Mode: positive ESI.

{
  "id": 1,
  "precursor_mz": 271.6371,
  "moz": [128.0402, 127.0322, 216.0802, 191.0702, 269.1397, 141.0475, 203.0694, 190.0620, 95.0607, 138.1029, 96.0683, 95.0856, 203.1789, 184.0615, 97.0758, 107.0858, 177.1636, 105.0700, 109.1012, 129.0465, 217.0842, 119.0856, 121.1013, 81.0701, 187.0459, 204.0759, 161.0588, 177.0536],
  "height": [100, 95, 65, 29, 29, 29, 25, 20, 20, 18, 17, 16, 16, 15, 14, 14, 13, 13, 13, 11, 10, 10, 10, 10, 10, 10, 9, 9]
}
Unassigned. RT 6.6 min.

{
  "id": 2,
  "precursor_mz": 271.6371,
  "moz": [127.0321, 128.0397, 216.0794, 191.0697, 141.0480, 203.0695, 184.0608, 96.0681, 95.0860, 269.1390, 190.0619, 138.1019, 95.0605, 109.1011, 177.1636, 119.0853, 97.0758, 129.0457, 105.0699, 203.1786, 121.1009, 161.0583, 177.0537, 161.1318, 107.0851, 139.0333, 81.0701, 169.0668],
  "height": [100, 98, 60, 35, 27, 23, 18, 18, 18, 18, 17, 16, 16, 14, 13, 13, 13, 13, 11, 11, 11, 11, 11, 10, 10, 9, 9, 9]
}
No confident match or formula. RT 6.7 min.

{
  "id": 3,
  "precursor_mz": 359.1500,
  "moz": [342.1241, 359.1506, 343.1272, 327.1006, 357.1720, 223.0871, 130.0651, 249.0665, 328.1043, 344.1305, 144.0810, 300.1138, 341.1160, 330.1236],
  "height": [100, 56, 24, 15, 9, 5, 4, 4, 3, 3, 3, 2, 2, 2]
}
Ion formula probably C21H19N4O2+. RT 6.4 min.
Fragment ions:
- 130.0651 C9H8N+
- 223.0871 C14H11N2O+
- 327.1006 C20H13N3O2+•
- 342.1241 C21H16N3O2+ (NH3 lost)
- 359.1506 precursor

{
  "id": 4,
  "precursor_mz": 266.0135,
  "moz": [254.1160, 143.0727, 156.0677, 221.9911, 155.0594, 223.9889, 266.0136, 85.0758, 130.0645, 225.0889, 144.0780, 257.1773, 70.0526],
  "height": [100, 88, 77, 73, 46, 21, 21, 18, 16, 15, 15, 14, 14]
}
Unknown. RT 6.5 min.

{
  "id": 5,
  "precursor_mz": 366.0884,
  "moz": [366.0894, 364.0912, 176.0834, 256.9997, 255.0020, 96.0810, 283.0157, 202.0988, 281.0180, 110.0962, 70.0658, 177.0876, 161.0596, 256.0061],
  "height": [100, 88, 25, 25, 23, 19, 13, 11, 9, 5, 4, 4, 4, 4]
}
Fragments with one fitting formula: 110.0962 C7H12N+, 96.0810 C6H10N+. RT 6.4 min.

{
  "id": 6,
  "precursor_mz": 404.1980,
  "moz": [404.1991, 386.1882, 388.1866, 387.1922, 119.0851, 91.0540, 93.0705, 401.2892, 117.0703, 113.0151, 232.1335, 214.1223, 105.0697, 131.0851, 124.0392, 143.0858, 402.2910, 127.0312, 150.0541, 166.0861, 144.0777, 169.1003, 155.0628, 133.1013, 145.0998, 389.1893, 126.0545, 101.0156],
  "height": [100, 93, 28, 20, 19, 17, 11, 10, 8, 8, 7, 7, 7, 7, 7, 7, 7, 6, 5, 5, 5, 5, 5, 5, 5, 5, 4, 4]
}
Ion C23H31ClNO3+, likely [M+H]+ of C23H30ClNO3; structure open. RT 6.6 min.
Fragment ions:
- 91.0540 C7H7+
- 93.0705 C7H9+
- 101.0156 C5H6Cl+
- 105.0697 C8H9+
- 113.0151 C6H6Cl+
- 117.0703 C9H9+
- 119.0851 C9H11+
- 124.0392 C6H6NO2+
- 126.0545 C6H8NO2+
- 127.0312 C7H8Cl+
- 131.0851 C10H11+
- 133.1013 C10H13+
- 143.0858 C11H11+
- 145.0998 C11H13+
- 150.0541 C8H8NO2+
- 166.0861 C9H12NO2+
- 169.1003 C13H13+
- 214.1223 C14H16NO+
- 232.1335 C14H18NO2+
- 386.1882 C23H29ClNO2+ (H2O lost)
- 404.1991 precursor

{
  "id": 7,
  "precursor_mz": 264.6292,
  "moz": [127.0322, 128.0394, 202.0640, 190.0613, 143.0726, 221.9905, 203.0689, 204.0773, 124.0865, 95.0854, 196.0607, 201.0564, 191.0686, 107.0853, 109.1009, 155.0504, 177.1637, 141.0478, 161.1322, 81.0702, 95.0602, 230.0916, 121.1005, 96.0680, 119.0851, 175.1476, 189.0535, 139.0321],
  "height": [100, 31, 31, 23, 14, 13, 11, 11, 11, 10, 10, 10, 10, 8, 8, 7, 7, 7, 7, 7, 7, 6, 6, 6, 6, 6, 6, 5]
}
No confident match or formula. RT 6.6 min.

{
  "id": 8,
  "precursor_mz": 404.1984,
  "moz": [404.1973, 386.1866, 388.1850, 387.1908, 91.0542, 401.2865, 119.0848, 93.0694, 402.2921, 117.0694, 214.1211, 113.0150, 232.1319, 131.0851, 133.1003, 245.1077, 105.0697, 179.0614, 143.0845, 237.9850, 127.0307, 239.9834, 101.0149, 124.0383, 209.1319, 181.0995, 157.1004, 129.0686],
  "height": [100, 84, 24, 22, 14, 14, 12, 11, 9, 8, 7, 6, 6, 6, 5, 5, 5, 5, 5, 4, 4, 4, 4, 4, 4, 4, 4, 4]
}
Ion C23H31ClNO3+, likely [M+H]+ of C23H30ClNO3; structure open. RT 6.5 min.
Fragment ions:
- 91.0542 C7H7+
- 93.0694 C7H9+
- 101.0149 C5H6Cl+
- 105.0697 C8H9+
- 113.0150 C6H6Cl+
- 117.0694 C9H9+
- 119.0848 C9H11+
- 124.0383 C6H6NO2+
- 127.0307 C7H8Cl+
- 129.0686 C10H9+
- 131.0851 C10H11+
- 133.1003 C10H13+
- 143.0845 C11H11+
- 157.1004 C12H13+
- 179.0614 C11H12Cl+
- 181.0995 C8H18ClO2+
- 209.1319 C16H17+
- 214.1211 C14H16NO+
- 232.1319 C14H18NO2+
- 245.1077 C16H18Cl+
- 386.1866 C23H29ClNO2+ (H2O lost)
- 404.1973 precursor

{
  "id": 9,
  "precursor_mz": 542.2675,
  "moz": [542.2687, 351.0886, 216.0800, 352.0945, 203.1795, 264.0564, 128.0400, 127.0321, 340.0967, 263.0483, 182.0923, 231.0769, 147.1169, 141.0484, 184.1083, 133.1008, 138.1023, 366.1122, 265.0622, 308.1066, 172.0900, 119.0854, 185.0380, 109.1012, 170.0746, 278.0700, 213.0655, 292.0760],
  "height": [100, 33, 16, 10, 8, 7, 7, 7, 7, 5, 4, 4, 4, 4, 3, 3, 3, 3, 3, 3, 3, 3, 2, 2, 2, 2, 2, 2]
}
Fragments with one fitting formula: 147.1169 C11H15+, 133.1008 C10H13+, 119.0854 C9H11+, 109.1012 C8H13+. RT 6.6 min.

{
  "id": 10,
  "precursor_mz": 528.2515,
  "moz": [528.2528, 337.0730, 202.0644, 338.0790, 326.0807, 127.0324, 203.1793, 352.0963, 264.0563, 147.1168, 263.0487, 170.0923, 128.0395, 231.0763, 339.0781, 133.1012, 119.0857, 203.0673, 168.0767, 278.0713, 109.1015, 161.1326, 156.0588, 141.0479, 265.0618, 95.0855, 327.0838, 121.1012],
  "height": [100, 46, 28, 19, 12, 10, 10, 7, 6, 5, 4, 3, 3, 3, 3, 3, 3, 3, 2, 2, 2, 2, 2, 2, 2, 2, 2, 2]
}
Tentative formulas, best first: C28H38N3O5S+ 0.08. Fragments with one fitting formula: 147.1168 C11H15+, 133.1012 C10H13+, 119.0857 C9H11+. RT 6.6 min.

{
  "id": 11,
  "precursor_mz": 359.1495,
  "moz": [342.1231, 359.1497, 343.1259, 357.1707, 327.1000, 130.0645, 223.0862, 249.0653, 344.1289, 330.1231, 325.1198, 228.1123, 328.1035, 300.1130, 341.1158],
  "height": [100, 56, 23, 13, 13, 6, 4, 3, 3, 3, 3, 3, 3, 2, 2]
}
Ion formula probably C21H19N4O2+. RT 6.4 min.
Fragment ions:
- 130.0645 C9H8N+
- 223.0862 C14H11N2O+
- 327.1000 C20H13N3O2+•
- 342.1231 C21H16N3O2+ (NH3 lost)
- 359.1497 precursor

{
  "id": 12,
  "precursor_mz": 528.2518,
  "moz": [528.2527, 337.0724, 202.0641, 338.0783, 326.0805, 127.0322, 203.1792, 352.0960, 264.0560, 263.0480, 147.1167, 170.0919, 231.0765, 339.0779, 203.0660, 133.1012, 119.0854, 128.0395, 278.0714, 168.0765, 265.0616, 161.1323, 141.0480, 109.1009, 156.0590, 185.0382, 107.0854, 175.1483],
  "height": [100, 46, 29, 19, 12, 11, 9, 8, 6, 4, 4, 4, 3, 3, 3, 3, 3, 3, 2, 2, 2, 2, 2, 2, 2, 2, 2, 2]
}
Fragments with one fitting formula: 147.1167 C11H15+, 133.1012 C10H13+, 119.0854 C9H11+. RT 6.6 min.

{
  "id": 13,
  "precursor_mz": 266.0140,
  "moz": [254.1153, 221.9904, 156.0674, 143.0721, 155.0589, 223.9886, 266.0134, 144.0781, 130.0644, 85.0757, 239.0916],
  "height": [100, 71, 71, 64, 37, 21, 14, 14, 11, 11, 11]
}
No confident match or formula. RT 6.5 min.

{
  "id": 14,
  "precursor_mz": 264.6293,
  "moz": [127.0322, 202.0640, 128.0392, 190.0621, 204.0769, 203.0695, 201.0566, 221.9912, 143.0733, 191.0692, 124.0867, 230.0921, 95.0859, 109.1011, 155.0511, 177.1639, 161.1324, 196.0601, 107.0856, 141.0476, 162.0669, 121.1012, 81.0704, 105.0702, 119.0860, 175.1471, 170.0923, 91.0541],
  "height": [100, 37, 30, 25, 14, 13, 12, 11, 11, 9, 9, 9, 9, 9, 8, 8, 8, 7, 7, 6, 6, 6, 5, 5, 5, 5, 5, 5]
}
Unknown. RT 6.7 min.

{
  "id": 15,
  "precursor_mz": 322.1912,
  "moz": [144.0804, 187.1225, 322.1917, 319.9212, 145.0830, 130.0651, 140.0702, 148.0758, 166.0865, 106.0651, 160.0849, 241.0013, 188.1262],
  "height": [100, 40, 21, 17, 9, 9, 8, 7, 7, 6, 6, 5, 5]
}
Ion formula probably C20H24N3O+. RT 6.4 min.
Fragment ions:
- 106.0651 C7H8N+
- 130.0651 C9H8N+
- 144.0804 C10H10N+
- 148.0758 C9H10NO+
- 187.1225 C12H15N2+
- 322.1917 precursor

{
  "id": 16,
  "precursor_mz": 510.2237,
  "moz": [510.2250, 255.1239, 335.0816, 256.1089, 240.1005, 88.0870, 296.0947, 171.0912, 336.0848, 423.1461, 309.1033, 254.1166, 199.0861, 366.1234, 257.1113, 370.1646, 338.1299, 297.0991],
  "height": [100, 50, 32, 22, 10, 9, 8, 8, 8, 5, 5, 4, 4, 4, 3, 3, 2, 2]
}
Fragments with one fitting formula: 171.0912 C11H11N2+, 88.0870 C3H10N3+. RT 6.5 min.

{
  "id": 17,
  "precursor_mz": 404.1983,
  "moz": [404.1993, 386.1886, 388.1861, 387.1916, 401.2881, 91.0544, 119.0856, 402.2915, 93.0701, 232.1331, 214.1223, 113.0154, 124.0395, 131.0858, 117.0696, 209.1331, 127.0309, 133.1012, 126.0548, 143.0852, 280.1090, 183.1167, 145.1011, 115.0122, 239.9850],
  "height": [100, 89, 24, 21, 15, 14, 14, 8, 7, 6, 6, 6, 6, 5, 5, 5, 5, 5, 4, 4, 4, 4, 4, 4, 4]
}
Ion C23H31ClNO3+, likely [M+H]+ of C23H30ClNO3; structure open. RT 6.6 min.
Fragment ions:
- 91.0544 C7H7+
- 93.0701 C7H9+
- 113.0154 C6H6Cl+
- 117.0696 C9H9+
- 119.0856 C9H11+
- 124.0395 C6H6NO2+
- 126.0548 C6H8NO2+
- 127.0309 C7H8Cl+
- 131.0858 C10H11+
- 133.1012 C10H13+
- 143.0852 C11H11+
- 145.1011 C11H13+
- 183.1167 C14H15+
- 214.1223 C14H16NO+
- 232.1331 C14H18NO2+
- 280.1090 C15H19ClNO2+
- 386.1886 C23H29ClNO2+ (H2O lost)
- 404.1993 precursor

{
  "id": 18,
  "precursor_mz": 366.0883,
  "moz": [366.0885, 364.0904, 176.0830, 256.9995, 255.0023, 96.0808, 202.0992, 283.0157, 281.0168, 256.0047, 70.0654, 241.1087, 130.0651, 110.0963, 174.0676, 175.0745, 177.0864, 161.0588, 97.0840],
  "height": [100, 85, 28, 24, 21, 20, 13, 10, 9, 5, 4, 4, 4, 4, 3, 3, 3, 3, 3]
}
Fragments with one fitting formula: 96.0808 C6H10N+, 70.0654 C4H8N+. RT 6.4 min.

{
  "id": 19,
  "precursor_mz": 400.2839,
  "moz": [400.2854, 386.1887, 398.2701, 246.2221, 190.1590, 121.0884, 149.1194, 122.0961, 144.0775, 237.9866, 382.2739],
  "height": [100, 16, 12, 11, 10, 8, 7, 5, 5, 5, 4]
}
Ion C25H38NO3+, likely [M+H]+ of C25H37NO3; structure open. RT 6.5 min.
Fragment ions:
- 121.0884 C8H11N+•
- 122.0961 C8H12N+
- 149.1194 C10H15N+•
- 190.1590 C13H20N+
- 246.2221 C17H28N+
- 382.2739 C25H36NO2+ (H2O lost)
- 400.2854 precursor

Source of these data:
Organism: Smenospongia (sponge)
Study design: Marine sponges of many genera from several tropical locations were profiled by LC-MS/MS to study bromotyrosine alkaloids and their link to the microbiome. The design is observational, comparing sponge genera, with technical replicate injections per specimen.
Sample: material: frozen sponge tissue; setting: Florida Keys; method: C18 reversed phase, positive ESI, Bruker ImpactII Qq-TOF; extract: dichloromethane-methanol (1:1)
Dataset: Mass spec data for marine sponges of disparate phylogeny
